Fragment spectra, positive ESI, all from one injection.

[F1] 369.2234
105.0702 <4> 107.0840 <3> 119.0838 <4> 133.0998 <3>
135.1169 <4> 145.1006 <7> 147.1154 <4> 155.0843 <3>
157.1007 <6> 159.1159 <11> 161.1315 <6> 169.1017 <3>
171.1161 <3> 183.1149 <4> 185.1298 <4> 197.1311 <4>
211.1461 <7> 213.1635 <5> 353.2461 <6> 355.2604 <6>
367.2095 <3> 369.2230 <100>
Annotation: Ion C18H34NaO6+, likely [M+Na]+ of C18H34O6; structure open. This ion alone may not settle the call. Confidence 0.87. Observed at 318 s.
Assigned peaks: 369.2230: C18H34NaO6+ precursor | 213.1635: C16H21+ | 211.1461: C16H19+ | 197.1311: C15H17+ | 171.1161: C13H15+ | 161.1315: C12H17+ | 159.1159: C12H15+ | 157.1007: C12H13+ | 155.0843: C12H11+ | 147.1154: C11H15+ | 145.1006: C11H13+ | 135.1169: C10H15+ | 133.0998: C10H13+ | 105.0702: C8H9+

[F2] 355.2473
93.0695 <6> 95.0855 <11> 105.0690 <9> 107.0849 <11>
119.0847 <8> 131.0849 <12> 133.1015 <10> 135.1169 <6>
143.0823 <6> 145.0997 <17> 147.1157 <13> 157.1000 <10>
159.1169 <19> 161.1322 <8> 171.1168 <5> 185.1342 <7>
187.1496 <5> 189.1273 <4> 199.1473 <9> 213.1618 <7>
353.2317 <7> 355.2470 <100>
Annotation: Ion C20H35O5+, likely [M+H]+ of C20H34O5; structure open. A better scan would help confirm this. Confidence 0.76. Observed at 321 s.
Assigned peaks: 355.2470: C20H35O5+ precursor | 189.1273: C13H17O+ | 171.1168: C13H15+ | 161.1322: C12H17+ | 159.1169: C12H15+ | 157.1000: C12H13+ | 147.1157: C11H15+ | 145.0997: C11H13+ | 135.1169: C10H15+ | 133.1015: C10H13+ | 131.0849: C10H11+ | 119.0847: C9H11+ | 107.0849: C8H11+ | 105.0690: C8H9+ | 95.0855: C7H11+ | 93.0695: C7H9+

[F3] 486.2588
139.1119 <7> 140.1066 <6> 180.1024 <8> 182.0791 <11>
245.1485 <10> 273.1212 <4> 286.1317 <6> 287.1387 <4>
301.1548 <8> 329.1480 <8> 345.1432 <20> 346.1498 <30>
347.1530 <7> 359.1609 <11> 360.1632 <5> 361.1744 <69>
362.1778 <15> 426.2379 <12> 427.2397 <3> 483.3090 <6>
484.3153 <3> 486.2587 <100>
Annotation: Ion C26H36N3O6+, likely [M+H]+ of C26H35N3O6; structure open. Confidence 0.75. Observed at 327 s.
Assigned peaks: 486.2587: C26H36N3O6+ precursor | 426.2379: C24H32N3O4+ loss of C2H4O2 | 361.1744: C19H25N2O5+ | 346.1498: C18H22N2O5+• | 345.1432: C18H21N2O5+ | 329.1480: C18H21N2O4+ | 301.1548: C17H21N2O3+ | 287.1387: C16H19N2O3+ | 273.1212: C15H17N2O3+ | 245.1485: C11H21N2O4+ | 180.1024: C10H14NO2+ | 140.1066: C8H14NO+ | 139.1119: C9H15O+

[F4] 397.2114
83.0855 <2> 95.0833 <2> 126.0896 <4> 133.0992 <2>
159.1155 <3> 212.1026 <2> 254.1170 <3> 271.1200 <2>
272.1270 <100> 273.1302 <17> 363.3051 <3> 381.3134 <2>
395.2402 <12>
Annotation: Ion formula probably C23H29N2O4+. Confidence 0.67. Observed at 329 s.
Assigned peaks: 272.1270: C16H18NO3+

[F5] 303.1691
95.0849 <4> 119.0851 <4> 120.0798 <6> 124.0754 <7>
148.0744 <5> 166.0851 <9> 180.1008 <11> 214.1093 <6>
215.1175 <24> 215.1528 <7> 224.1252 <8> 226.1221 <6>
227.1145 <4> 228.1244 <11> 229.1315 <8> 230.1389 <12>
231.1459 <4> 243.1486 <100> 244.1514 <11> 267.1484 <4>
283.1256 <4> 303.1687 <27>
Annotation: Tentatively CCC1=C(C)C(=O)NC1=Cc1[nH]c(C)c(CCC(=O)O)c1C or a related isomer (C17H22N2O3, [M+H]+). Confidence 0.51. Observed at 333 s.
Assigned peaks: 303.1687: C17H23N2O3+ precursor | 243.1486: C15H19N2O+ loss of C2H4O2 | 229.1315: C14H17N2O+ loss of C3H6O2 | 228.1244: C14H16N2O+• | 226.1221: C15H16NO+ loss of C2H7NO2 | 215.1528: C14H19N2+ loss of C3H4O3 | 215.1175: C13H15N2O+ loss of C4H8O2 | 180.1008: C10H14NO2+ | 166.0851: C9H12NO2+ | 148.0744: C9H10NO+ | 124.0754: C7H10NO+ | 95.0849: C7H11+
Ranked candidates for C17H22N2O3 [M+H]+: CCC1=C(C)C(=O)NC1=Cc1[nH]c(C)c(CCC(=O)O)c1C (0.20) | CCC1=C(CC)C(=Cc2[nH]cc(CCC(=O)O)c2C)NC1=O (0.04) | CCC1=C(C)C(=O)NC1=Cc1cc(C)c(CCCC(=O)O)[nH]1 (0.03) | none of these (0.73)

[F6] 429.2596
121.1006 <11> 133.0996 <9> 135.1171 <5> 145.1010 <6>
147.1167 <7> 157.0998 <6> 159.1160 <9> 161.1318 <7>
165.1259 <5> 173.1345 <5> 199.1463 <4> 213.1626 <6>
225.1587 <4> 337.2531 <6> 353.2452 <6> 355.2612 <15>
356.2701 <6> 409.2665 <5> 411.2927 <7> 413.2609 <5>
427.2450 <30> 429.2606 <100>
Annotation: Ion formula probably C24H38NaO5+. Confidence 0.83. Observed at 337 s.
Assigned peaks: 429.2606: C24H38NaO5+ precursor | 337.2531: C24H33O+ loss of H5NaO4 | 213.1626: C16H21+ | 165.1259: C11H17O+ | 161.1318: C12H17+ | 159.1160: C12H15+ | 157.0998: C12H13+ | 147.1167: C11H15+ | 145.1010: C11H13+ | 135.1171: C10H15+ | 133.0996: C10H13+ | 121.1006: C9H13+

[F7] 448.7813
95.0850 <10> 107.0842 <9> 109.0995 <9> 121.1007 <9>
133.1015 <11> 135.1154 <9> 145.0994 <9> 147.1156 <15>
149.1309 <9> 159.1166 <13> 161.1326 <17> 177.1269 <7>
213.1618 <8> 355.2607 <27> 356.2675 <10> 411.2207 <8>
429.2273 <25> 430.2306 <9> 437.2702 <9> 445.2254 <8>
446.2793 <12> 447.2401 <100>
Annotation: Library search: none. No formula scored well. Fragments with one fitting formula: 161.1326 C12H17+, 159.1166 C12H15+, 147.1156 C11H15+, 133.1015 C10H13+, 121.1007 C9H13+, 95.0850 C7H11+. Observed at 341 s.

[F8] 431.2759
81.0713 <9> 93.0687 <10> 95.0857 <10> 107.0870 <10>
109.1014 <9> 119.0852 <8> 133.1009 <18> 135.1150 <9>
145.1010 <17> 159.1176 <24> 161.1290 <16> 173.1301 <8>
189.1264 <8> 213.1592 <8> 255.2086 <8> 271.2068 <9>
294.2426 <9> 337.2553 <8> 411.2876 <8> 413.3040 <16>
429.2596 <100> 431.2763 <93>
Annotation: Ion formula C24H40NaO5+; adduct and structure open. A better scan would help confirm this. Observed at 345 s.

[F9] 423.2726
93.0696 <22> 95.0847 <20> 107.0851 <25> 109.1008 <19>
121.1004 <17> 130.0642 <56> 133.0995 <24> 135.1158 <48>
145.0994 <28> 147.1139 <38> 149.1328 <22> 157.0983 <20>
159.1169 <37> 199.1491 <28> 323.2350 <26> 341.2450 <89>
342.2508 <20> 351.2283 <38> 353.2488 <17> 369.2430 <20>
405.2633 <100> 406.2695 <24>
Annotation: Ion C24H39O6+, likely [M+H]+ of C24H38O6; structure open. A better scan would help confirm this. Confidence 0.88. Observed at 347 s.
Assigned peaks: 405.2633: C24H37O5+ loss of H2O | 369.2430: C24H33O3+ loss of 3 H2O | 351.2283: C24H31O2+ loss of H8O4 | 341.2450: C23H33O2+ loss of CH6O4 | 323.2350: C23H31O+ | 159.1169: C12H15+ | 149.1328: C11H17+ | 135.1158: C10H15+ | 121.1004: C9H13+ | 109.1008: C8H13+ | 107.0851: C8H11+ | 95.0847: C7H11+ | 93.0696: C7H9+

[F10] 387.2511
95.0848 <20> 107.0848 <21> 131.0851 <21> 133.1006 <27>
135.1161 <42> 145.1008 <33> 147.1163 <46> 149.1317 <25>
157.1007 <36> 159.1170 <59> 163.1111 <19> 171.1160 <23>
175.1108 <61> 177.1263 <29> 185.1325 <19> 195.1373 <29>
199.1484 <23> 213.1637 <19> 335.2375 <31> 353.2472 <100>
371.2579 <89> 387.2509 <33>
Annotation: Ion formula C24H35O4+; adduct and structure open. Class: Steroids and steroid derivatives. Confidence 0.99. Observed at 349 s.
Assigned peaks: 387.2509: C24H35O4+ precursor | 213.1637: C16H21+ | 199.1484: C15H19+ | 195.1373: C12H19O2+ | 185.1325: C14H17+ | 177.1263: C12H17O+ | 175.1108: C12H15O+ | 171.1160: C13H15+ | 163.1111: C11H15O+ | 159.1170: C12H15+ | 157.1007: C12H13+ | 149.1317: C11H17+ | 147.1163: C11H15+ | 145.1008: C11H13+ | 135.1161: C10H15+ | 133.1006: C10H13+ | 131.0851: C10H11+ | 107.0848: C8H11+ | 95.0848: C7H11+

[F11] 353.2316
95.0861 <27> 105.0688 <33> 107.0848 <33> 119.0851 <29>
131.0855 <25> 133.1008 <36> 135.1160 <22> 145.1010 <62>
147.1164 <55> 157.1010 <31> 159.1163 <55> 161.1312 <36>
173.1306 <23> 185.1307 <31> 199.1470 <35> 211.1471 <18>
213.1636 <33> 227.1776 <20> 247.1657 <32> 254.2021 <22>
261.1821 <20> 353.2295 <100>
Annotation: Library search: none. Ranked ion formulas (unconfirmed): C20H33O5+ (score 0.60, explains 77%); C21H29N4O+ (score 0.18, explains 96%). Assuming C20H33O5+: assigned ions: 227.1776 C17H23+, 185.1307 C14H17+, 161.1312 C12H17+, 159.1163 C12H15+, 157.1010 C12H13+, 147.1164 C11H15+, 145.1010 C11H13+, 135.1160 C10H15+, 133.1008 C10H13+, 131.0855 C10H11+, 119.0851 C9H11+, 107.0848 C8H11+, 105.0688 C8H9+, 95.0861 C7H11+. Observed at 352 s.

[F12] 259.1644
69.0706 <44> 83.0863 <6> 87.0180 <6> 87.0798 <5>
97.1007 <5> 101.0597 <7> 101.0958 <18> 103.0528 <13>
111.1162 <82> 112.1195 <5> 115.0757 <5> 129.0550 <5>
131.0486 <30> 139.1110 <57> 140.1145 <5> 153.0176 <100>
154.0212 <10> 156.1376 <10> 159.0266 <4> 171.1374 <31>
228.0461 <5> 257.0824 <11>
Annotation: Ion C12H23N2O4+, likely [M+H]+ of C12H22N2O4; structure open. Confidence 0.93. Observed at 356 s.
Assigned peaks: 171.1374: C10H19O2+ loss of C2H4N2O2 | 156.1376: C9H18NO+ | 139.1110: C9H15O+ | 131.0486: C9H7O+ | 129.0550: C6H9O3+ | 115.0757: C6H11O2+ | 111.1162: C8H15+ | 103.0528: C8H7+ | 101.0958: C6H13O+ | 101.0597: C5H9O2+ | 97.1007: C7H13+ | 87.0798: C5H11O+ | 87.0180: C2H3N2O2+ | 69.0706: C5H9+

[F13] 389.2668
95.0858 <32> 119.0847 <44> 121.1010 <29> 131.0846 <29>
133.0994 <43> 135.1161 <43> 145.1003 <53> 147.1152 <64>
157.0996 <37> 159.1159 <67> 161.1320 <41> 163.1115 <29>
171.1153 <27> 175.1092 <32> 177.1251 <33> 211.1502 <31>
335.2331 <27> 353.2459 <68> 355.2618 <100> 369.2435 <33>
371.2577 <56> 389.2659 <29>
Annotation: Ion formula C24H37O4+; adduct and structure open. Class: Steroids and steroid derivatives. Confidence 1.00. Observed at 357 s.
Assigned peaks: 389.2659: C24H37O4+ precursor | 371.2577: C24H35O3+ loss of H2O | 353.2459: C24H33O2+ loss of 2 H2O | 171.1153: C13H15+ | 163.1115: C11H15O+ | 161.1320: C12H17+ | 159.1159: C12H15+ | 157.0996: C12H13+ | 147.1152: C11H15+ | 145.1003: C11H13+ | 135.1161: C10H15+ | 131.0846: C10H11+ | 121.1010: C9H13+ | 119.0847: C9H11+ | 95.0858: C7H11+

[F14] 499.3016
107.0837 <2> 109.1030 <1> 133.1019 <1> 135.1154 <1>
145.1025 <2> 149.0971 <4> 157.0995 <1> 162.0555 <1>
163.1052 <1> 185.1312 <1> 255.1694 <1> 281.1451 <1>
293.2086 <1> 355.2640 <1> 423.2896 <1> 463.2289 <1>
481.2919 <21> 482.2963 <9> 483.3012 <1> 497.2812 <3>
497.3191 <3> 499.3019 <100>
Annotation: Ion formula probably C28H44NaO6+. Confidence 0.56. Observed at 358 s.
Assigned peaks: 499.3019: C28H44NaO6+ precursor | 481.2919: C28H42NaO5+ loss of H2O | 423.2896: C28H39O3+ loss of H5NaO3 | 355.2640: C24H35O2+ | 255.1694: C16H24NaO+ | 185.1312: C14H17+ | 157.0995: C12H13+ | 135.1154: C10H15+

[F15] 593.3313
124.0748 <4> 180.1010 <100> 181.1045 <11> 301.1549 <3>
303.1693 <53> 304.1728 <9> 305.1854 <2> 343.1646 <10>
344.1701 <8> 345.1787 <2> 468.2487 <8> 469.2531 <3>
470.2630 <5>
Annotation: Tentatively Urobilinogen, CCC1=C(C)C(Cc2[nH]c(Cc3[nH]c(CC4NC(=O)C(C)=C4CC)c(C)c3CCC(=O)O)c(CCC(=O)O)c2C)NC1=O (C33H44N4O6, [M+H]+). Class: Tetrapyrroles and derivatives. Confidence 0.65. Observed at 359 s.
Assigned peaks: 470.2630: C26H36N3O5+ | 343.1646: C19H23N2O4+ | 303.1693: C17H23N2O3+ | 180.1010: C10H14NO2+
Ranked candidates for C33H44N4O6 [M+H]+: Urobilinogen, CCC1=C(C)C(Cc2[nH]c(Cc3[nH]c(CC4NC(=O)C(C)=C4CC)c(C)c3CCC(=O)O)c(CCC(=O)O)c2C)NC1=O (0.65) | CCC1=C(C)C(Cc2[nH]c(Cc3[nH]c(CC4NC(=O)C(CC)=C4C)c(C)c3CCC(=O)O)c(CCC(=O)O)c2C)NC1=O (0.06) | none of these (0.29)

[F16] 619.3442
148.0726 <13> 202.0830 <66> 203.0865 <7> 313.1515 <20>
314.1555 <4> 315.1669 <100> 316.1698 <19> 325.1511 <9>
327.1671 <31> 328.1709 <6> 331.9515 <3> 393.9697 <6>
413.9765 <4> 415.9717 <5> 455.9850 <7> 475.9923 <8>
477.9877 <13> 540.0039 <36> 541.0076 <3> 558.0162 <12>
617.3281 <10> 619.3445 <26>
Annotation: [M+Na]+ of C33H48N4O6, probably Stercobilinogen, CCC1C(=O)NC(Cc2[nH]c(Cc3[nH]c(CC4NC(=O)C(C)C4CC)c(C)c3CCC(=O)O)c(CCC(=O)O)c2C)C1C. Confidence 0.71. Observed at 364 s.
Assigned peaks: 619.3445: C33H48N4NaO6+ precursor | 202.0830: C10H13NNaO2+ | 148.0726: C7H11NNaO+
Ranked candidates for C33H48N4O6 [M+Na]+: Stercobilinogen, CCC1C(=O)NC(Cc2[nH]c(Cc3[nH]c(CC4NC(=O)C(C)C4CC)c(C)c3CCC(=O)O)c(CCC(=O)O)c2C)C1C (0.71) | none of these (0.29)

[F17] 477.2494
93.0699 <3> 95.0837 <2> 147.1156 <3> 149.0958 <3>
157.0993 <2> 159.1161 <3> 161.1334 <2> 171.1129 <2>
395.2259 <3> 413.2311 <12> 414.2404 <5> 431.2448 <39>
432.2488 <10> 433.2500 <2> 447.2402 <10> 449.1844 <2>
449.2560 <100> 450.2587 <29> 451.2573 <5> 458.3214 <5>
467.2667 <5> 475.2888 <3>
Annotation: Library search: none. No formula scored well. Mass differences fit CO to 449.2560, CH2O2 to 431.2448. Observed at 367 s.

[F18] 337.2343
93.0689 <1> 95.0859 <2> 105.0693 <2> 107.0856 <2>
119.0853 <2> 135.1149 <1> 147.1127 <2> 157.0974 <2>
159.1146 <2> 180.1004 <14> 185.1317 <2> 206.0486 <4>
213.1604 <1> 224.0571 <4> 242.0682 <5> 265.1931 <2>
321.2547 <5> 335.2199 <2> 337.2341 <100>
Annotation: Ion formula probably C18H34NaO4+. A better scan would help confirm this. Observed at 372 s.

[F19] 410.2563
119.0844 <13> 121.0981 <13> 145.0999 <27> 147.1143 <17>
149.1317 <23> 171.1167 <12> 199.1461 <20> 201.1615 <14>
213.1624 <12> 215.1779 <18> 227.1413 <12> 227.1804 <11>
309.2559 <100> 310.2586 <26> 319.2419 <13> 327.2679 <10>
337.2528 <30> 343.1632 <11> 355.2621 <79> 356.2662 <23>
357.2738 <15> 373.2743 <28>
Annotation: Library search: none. No formula scored well. Fragments with one fitting formula: 171.1167 C13H15+, 149.1317 C11H17+, 145.0999 C11H13+, 119.0844 C9H11+. Observed at 381 s.

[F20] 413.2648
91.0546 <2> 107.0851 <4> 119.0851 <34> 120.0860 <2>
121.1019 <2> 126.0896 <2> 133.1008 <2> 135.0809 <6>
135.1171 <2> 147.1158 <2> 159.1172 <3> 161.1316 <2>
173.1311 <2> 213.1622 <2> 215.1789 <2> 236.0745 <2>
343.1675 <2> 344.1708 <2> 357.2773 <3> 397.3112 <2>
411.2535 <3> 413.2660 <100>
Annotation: Ion formula probably C24H38NaO4+. Confidence 0.81. Observed at 386 s.
Assigned peaks: 413.2660: C24H38NaO4+ precursor | 215.1789: C16H23+ | 213.1622: C16H21+ | 173.1311: C13H17+ | 161.1316: C12H17+ | 159.1172: C12H15+ | 147.1158: C11H15+ | 135.1171: C10H15+ | 135.0809: C9H11O+ | 133.1008: C10H13+ | 119.0851: C9H11+ | 107.0851: C8H11+ | 91.0546: C7H7+
Ranked candidates for C24H38O4 [M+Na]+: Apocholic acid, CC(CCC(=O)O)C1CCC2=C3CCC4CC(O)CCC4(C)C3CC(O)C21C (0.21) | 7alpha-hydroxy-3-oxo-5beta-cholan-24-oate, CC(CCC(=O)O)C1CCC2C3C(O)CC4CC(=O)CCC4(C)C3CCC12C (0.18) | CC(CCC(=O)O)C1CCC2C3CC(=O)C4CC(O)CCC4(C)C3CCC12C (0.13) | 3beta-Hydroxy-11-oxo-5beta-cholan-24-oic Acid, CC(CCC(=O)O)C1CCC2C3CCC4CC(O)CCC4(C)C3C(=O)CC12C (0.05) | none of these (0.43)

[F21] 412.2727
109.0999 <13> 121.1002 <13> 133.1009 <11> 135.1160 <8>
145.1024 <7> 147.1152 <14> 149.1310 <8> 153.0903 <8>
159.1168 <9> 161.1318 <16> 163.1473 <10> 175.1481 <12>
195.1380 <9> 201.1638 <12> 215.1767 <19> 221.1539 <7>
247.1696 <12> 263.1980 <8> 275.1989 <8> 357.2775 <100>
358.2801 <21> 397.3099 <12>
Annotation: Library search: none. No formula scored well. Fragments with one fitting formula: 163.1473 C12H19+, 161.1318 C12H17+, 159.1168 C12H15+, 135.1160 C10H15+, 133.1009 C10H13+, 121.1002 C9H13+. Observed at 402 s.

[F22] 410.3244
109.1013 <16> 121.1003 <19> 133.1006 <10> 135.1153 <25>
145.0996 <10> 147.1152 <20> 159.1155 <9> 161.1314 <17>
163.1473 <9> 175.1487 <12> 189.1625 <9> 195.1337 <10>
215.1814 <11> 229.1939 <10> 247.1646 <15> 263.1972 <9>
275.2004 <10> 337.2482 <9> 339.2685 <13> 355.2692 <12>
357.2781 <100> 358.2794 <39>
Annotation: [M+NH4]+ of C24H40O4; probably Deoxycholic acid, CC(CCC(=O)O)C1CCC2C3CCC4CC(O)CCC4(C)C3CC(O)C12C or a near isomer. Class: Steroids and steroid derivatives. Confidence 0.82. Observed at 405 s.
Assigned peaks: 357.2781: C24H37O2+ loss of 2 H2O + NH3 | 339.2685: C24H35O+ loss of H9NO3 | 189.1625: C14H21+ | 163.1473: C12H19+ | 161.1314: C12H17+ | 159.1155: C12H15+ | 147.1152: C11H15+ | 145.0996: C11H13+ | 135.1153: C10H15+ | 133.1006: C10H13+ | 121.1003: C9H13+ | 109.1013: C8H13+
Ranked candidates for C24H40O4 [M+NH4]+: Deoxycholic acid, CC(CCC(=O)O)C1CCC2C3CCC4CC(O)CCC4(C)C3CC(O)C12C (0.40) | Hyodeoxycholic acid, CC(CCC(=O)O)C1CCC2C3CC(O)C4CC(O)CCC4(C)C3CCC12C (0.08) | ChenoDeoxyCholic acid, CC(CCC(=O)O)C1CCC2C3C(O)CC4CC(O)CCC4(C)C3CCC12C (0.08) | CC(CCC(=O)O)C1CCC2C3CCC4CC(O)CCC4(C)C3C(O)CC12C (0.04) | 11beta,12beta-Dihydroxy-5beta-cholan-24-oic Acid, CC(CCC(=O)O)C1CCC2C3CCC4CCCCC4(C)C3C(O)C(O)C12C (0.04) | none of these (0.36)

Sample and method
Organism: Rattus norvegicus
Instrument: impact
Method: C18 reversed-phase UHPLC, positive mode, Bruker maXis Impact
Material: cecal content
Keywords: GNPS, Metabolomics
Repository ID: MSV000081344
